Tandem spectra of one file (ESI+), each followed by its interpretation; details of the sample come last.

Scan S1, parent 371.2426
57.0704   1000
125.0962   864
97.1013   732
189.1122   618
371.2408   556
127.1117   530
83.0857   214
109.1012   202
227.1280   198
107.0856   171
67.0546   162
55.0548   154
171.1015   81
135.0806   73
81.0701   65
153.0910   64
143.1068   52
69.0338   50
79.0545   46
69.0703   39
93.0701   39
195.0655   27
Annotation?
Ranked ion formulas (unconfirmed): C20H35O6+ 0.86. If right, neutral C20H34O6, [M+H]+. Assuming C20H35O6+: assigned ions: 227.1280 C12H19O4+, 189.1122 C9H17O4+, 171.1015 C9H15O3+, 153.0910 C9H13O2+, 143.1068 C8H15O2+, 135.0806 C9H11O+, 127.1117 C8H15O+, 125.0962 C8H13O+, 109.1012 C8H13+, 107.0856 C8H11+, 97.1013 C7H13+, 83.0857 C6H11+, 81.0701 C6H9+, 79.0545 C6H7+, 69.0338 C4H5O+, 67.0546 C5H7+, 57.0704 C4H9+, 55.0548 C4H7+. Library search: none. tR 5.0 min.

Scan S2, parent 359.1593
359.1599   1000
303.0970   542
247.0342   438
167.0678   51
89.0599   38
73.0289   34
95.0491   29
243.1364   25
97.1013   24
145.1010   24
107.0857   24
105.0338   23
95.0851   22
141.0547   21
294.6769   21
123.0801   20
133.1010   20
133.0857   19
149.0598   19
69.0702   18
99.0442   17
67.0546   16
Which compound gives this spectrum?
Ion formula probably C15H29NaO6P+. This scan alone may not settle the call. Confidence 0.70. tR 5.1 min.
Peak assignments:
73.0289: C3H5O2+
89.0599: C4H9O2+
95.0491: C6H7O+
95.0851: C7H11+
97.1013: C7H13+
105.0338: C7H5O+
107.0857: C8H11+
145.1010: C11H13+
167.0678: C7H12NaO3+ (loss of C8H17O3P)
247.0342: C7H13NaO6P+ (loss of C8H16)
303.0970: C11H21NaO6P+ (loss of C4H8)
359.1599: precursor
Chance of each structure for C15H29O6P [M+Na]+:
CC(C)(C)OP(=O)(CCCC(=O)OCC1CO1)OC(C)(C)C: 0.17
CC(CC(=O)OCC1CO1)P(=O)(OC(C)(C)C)OC(C)(C)C: 0.04
something else: 0.79

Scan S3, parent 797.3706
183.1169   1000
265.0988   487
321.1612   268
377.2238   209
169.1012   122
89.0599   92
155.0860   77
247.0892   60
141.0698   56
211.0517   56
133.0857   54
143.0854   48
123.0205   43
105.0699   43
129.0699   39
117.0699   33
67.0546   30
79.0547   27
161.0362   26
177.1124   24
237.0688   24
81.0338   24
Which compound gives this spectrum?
Low-mass fragments fit 169.1012 C13H13+, 155.0860 C12H11+, 141.0698 C11H9+, 89.0599 C4H9O2+. No formula scored well. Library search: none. tR 5.1 min.

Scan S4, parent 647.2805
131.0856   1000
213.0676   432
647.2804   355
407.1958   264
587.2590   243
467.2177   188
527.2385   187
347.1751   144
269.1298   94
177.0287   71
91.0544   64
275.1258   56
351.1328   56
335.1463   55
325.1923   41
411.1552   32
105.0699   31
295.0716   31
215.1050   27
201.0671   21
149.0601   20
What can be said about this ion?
Precursor loses C2H4O2 to 587.2590, C6H12O6 to 467.2177. Low-mass fragments fit 131.0856 C10H11+, 91.0544 C7H7+. No formula scored well. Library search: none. tR 4.9 min.

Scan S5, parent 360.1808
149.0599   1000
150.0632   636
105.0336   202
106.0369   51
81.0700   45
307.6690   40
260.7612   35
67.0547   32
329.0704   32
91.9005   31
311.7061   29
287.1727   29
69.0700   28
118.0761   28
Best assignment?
Ion formula probably C20H26NO5+. Confidence 0.53. tR 4.9 min.
Peak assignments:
81.0700: C6H9+
105.0336: C7H5O+
149.0599: C9H9O2+

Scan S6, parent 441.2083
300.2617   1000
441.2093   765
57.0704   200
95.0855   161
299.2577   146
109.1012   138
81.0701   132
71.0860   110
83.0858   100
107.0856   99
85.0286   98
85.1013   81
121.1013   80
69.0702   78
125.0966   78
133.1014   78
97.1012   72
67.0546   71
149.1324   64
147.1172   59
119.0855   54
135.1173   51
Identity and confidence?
Ion formula probably C20H34NaO9+. This scan alone may not settle the call. tR 4.9 min.

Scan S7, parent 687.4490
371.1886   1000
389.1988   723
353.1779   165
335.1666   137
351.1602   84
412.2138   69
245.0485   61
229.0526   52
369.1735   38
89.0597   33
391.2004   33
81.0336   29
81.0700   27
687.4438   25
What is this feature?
Ranked ion formulas (unconfirmed): C37H67O9S+ 0.08. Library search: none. tR 5.0 min.

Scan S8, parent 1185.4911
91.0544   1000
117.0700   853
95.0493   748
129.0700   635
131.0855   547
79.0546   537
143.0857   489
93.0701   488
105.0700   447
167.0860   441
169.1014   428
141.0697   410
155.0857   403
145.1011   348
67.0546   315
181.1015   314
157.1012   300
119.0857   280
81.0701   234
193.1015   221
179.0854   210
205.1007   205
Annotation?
Low-mass fragments fit 169.1014 C13H13+, 157.1012 C12H13+, 155.0857 C12H11+, 145.1011 C11H13+, 143.0857 C11H11+, 141.0697 C11H9+, 131.0855 C10H11+, 129.0700 C10H9+, 119.0857 C9H11+, 117.0700 C9H9+, 105.0700 C8H9+, 95.0493 C6H7O+, 93.0701 C7H9+, 91.0544 C7H7+, 81.0701 C6H9+, 79.0546 C6H7+, 67.0546 C5H7+. No formula scored well. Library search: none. tR 5.0 min.

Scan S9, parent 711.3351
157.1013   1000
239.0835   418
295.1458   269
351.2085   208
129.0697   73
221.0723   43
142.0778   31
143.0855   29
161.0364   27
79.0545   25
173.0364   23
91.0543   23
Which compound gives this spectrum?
Low-mass fragments fit 157.1013 C12H13+, 129.0697 C10H9+. Ranked ion formulas (unconfirmed): C32H56O15P+ 0.26; C37H52NaO12+ 0.12. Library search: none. tR 5.0 min.

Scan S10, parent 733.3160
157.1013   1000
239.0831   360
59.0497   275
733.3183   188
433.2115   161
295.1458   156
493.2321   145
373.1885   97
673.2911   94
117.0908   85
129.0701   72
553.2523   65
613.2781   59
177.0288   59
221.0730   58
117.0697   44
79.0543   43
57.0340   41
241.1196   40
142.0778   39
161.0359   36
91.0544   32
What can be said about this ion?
Low-mass fragments fit 157.1013 C12H13+, 129.0701 C10H9+, 59.0497 C3H7O+. No formula scored well. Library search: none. tR 5.0 min.

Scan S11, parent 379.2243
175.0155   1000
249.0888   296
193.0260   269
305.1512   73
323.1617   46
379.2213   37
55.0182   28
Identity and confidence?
Ranked ion formulas (unconfirmed): C18H36O6P+ 0.66; C23H32NaO3+ 0.11. If right, neutral C18H35O6P, [M+H]+. Assuming C18H36O6P+: fragment formulas: 323.1617 C14H28O6P+, 305.1512 C14H26O5P+, 249.0888 C10H18O5P+, 193.0260 C6H10O5P+, 175.0155 C6H8O4P+. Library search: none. tR 5.1 min.

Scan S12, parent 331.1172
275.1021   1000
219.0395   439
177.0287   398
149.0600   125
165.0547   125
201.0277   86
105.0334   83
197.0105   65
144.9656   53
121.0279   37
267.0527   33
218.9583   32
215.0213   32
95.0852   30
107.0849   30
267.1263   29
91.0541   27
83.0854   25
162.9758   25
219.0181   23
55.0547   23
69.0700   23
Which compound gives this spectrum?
Ion formula probably C18H19O6+. This scan alone may not settle the call. tR 5.0 min.

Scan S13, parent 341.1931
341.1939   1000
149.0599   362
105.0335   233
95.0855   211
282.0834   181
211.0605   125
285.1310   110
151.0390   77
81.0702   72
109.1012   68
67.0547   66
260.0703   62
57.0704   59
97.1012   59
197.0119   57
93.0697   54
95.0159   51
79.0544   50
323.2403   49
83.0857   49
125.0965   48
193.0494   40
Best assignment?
Precursor loses C4H8 to 285.1310. Low-mass fragments fit 125.0965 C8H13O+, 109.1012 C8H13+, 97.1012 C7H13+, 95.0855 C7H11+, 93.0697 C7H9+, 83.0857 C6H11+, 81.0702 C6H9+, 79.0544 C6H7+, 67.0547 C5H7+, 57.0704 C4H9+. Ranked ion formulas (unconfirmed): C16H30NaO6+ 0.11. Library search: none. tR 5.0 min.

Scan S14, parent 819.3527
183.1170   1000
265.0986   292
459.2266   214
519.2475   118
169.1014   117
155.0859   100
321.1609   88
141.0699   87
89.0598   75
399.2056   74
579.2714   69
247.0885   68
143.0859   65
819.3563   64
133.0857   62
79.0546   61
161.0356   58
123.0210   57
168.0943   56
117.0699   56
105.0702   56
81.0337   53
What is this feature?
Low-mass fragments fit 169.1014 C13H13+, 155.0859 C12H11+, 143.0859 C11H11+, 141.0699 C11H9+, 117.0699 C9H9+, 105.0702 C8H9+, 89.0598 C4H9O2+, 81.0337 C5H5O+, 79.0546 C6H7+. No formula scored well. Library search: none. tR 5.1 min.

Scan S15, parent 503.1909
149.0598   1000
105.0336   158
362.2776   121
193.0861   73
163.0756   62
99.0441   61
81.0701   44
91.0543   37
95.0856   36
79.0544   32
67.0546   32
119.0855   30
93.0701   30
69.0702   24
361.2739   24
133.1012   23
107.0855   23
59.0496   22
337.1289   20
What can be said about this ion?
Likely formula C26H30O10 ([M+H]+, ion C26H31O10+). This scan alone may not settle the call. Confidence 0.74. tR 5.0 min.
Peak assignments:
81.0701: C6H9+
99.0441: C5H7O2+
105.0336: C7H5O+
149.0598: C9H9O2+
163.0756: C10H11O2+
193.0861: C11H13O3+
Chance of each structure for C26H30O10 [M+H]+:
O=C(CCC(=O)OCCOCCOC(=O)c1ccccc1)OCCOCCOC(=O)c1ccccc1 (in silico): 0.12
something else: 0.88

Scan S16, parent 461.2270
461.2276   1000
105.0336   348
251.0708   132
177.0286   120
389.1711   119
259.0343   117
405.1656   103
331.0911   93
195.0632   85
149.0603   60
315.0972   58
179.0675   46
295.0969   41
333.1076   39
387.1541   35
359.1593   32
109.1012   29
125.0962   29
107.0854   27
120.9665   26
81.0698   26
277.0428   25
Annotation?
Precursor loses C4H8 to 405.1656. Low-mass fragments fit 125.0962 C8H13O+, 109.1012 C8H13+, 107.0854 C8H11+, 81.0698 C6H9+. No formula scored well. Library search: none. tR 5.0 min.

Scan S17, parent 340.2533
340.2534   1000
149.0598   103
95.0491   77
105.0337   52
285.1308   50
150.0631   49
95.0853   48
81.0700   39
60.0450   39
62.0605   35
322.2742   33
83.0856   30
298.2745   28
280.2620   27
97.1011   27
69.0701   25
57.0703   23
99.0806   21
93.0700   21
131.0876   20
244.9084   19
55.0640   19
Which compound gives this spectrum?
Low-mass fragments fit 99.0806 C6H11O+, 97.1011 C7H13+, 95.0853 C7H11+, 95.0491 C6H7O+, 93.0700 C7H9+, 83.0856 C6H11+, 81.0700 C6H9+, 69.0701 C5H9+, 62.0605 C2H8NO+, 60.0450 C2H6NO+, 57.0703 C4H9+. No formula scored well. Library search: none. tR 5.0 min.

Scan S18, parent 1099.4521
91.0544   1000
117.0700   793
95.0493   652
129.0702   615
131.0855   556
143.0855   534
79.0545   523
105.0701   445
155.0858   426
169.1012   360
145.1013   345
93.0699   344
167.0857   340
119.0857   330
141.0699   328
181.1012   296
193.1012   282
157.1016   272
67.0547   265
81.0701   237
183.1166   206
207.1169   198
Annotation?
Low-mass fragments fit 169.1012 C13H13+, 157.1016 C12H13+, 155.0858 C12H11+, 145.1013 C11H13+, 143.0855 C11H11+, 141.0699 C11H9+, 131.0855 C10H11+, 129.0702 C10H9+, 119.0857 C9H11+, 117.0700 C9H9+, 105.0701 C8H9+, 95.0493 C6H7O+, 93.0699 C7H9+, 91.0544 C7H7+, 81.0701 C6H9+, 79.0545 C6H7+, 67.0547 C5H7+. No formula scored well. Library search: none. tR 4.9 min.

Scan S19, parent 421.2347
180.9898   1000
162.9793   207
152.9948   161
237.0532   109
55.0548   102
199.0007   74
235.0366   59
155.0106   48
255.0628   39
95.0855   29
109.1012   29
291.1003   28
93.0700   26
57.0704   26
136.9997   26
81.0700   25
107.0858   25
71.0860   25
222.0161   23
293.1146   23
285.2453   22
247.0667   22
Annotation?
Low-mass fragments fit 55.0548 C4H7+. Ranked ion formulas (unconfirmed): C20H38O7P+ 0.29. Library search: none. tR 5.0 min.

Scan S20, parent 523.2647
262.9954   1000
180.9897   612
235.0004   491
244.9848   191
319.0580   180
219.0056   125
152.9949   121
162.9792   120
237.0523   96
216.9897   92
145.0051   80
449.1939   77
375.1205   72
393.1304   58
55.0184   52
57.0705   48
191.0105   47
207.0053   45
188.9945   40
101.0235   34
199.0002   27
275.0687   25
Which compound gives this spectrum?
Ion formula probably C24H44O10P+. Confidence 0.57. tR 4.9 min.
Peak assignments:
55.0184: C3H3O+
57.0705: C4H9+
145.0051: C5H6O3P+
152.9949: C3H6O5P+
162.9792: C4H4O5P+
180.9897: C4H6O6P+
188.9945: C6H6O5P+
191.0105: C6H8O5P+
207.0053: C6H8O6P+
216.9897: C7H6O6P+
219.0056: C7H8O6P+
235.0004: C7H8O7P+
237.0523: C8H14O6P+
244.9848: C8H6O7P+
262.9954: C8H8O8P+
393.1304: C16H26O9P+ (loss of C8H18O)
449.1939: C20H34O9P+ (loss of C4H10O)
Chance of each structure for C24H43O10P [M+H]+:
CCCCOC(=O)CC(C(=O)OCCCC)P(=O)(O)C(CC(=O)OCCCC)C(=O)OCCCC (in silico): 0.22
something else: 0.78

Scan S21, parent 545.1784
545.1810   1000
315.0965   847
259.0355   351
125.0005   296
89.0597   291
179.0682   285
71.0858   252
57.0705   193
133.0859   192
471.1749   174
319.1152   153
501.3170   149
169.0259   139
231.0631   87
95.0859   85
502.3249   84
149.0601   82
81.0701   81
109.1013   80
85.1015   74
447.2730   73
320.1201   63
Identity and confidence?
Ion formula probably C27H33N2O6S2+. The call may need more than this one scan. Confidence 0.55. tR 5.0 min.
Peak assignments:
57.0705: C4H9+
71.0858: C5H11+
81.0701: C6H9+
85.1015: C6H13+
95.0859: C7H11+
109.1013: C8H13+
149.0601: C9H9O2+
179.0682: C6H15N2S2+
231.0631: C9H15N2OS2+
545.1810: precursor

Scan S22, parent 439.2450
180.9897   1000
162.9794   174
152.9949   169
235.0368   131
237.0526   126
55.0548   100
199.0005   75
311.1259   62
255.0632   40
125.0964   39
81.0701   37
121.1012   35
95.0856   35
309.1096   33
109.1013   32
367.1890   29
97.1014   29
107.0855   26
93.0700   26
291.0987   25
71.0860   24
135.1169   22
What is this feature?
Likely formula C20H39O8P ([M+H]+, ion C20H40O8P+). Confidence 0.78. tR 5.1 min.
Peak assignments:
55.0548: C4H7+
152.9949: C3H6O5P+
162.9794: C4H4O5P+
180.9897: C4H6O6P+
199.0005: C4H8O7P+
235.0368: C8H12O6P+
237.0526: C8H14O6P+
255.0632: C8H16O7P+ (loss of C12H24O)
311.1259: C12H24O7P+ (loss of C8H16O)
Chance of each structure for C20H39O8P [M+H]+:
CCCCOC(=O)C(CC(=O)OCCCCO)P(=O)(OCCCC)OCCCC (in silico): 0.12
CCCCOC(=O)C(CC(=O)OCC(O)CC)P(=O)(OCCCC)OCCCC (in silico): 0.03
something else: 0.85

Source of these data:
Species: Homo sapiens
Mass spectrometer: Q Exactive
Treatment: bacteriophage therapy with antibiotics
Material: saliva swab
Clinical group: Staphylococcus aureus device infection
Method: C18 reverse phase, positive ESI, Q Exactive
Extract: methanol-water (4:1)
Time: day 34
Title: Bacteriophage
